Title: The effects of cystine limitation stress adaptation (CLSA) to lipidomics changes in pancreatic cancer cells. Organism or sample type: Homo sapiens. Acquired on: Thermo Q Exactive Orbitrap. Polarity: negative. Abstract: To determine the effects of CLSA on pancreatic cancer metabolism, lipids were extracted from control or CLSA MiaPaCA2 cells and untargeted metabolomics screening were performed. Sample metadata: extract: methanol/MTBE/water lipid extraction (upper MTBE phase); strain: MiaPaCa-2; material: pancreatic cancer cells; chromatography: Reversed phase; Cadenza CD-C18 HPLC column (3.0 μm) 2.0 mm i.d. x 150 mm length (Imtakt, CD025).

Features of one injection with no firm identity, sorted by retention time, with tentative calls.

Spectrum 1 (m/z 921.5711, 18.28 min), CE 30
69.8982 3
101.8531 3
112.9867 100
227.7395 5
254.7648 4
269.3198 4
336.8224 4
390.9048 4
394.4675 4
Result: Best ion formula, uncertain: C47H86O15P-.

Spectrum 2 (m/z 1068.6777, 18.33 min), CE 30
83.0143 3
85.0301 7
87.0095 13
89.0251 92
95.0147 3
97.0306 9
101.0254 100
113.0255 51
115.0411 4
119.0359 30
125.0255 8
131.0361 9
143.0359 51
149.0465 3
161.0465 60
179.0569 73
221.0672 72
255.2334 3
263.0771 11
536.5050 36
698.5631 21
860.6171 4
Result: Small ions: 89.0251 C3H5O3-, 87.0095 C3H3O3-, 85.0301 C4H5O2-. Possible markers: 89.0251 (lactate).

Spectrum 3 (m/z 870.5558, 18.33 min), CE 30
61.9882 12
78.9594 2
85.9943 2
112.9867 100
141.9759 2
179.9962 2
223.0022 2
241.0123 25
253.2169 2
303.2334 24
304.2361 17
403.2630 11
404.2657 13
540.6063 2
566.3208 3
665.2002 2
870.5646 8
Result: Best ion formula, uncertain: C47H82O12P-. What was isolated is the M+1 isotope of that ion.
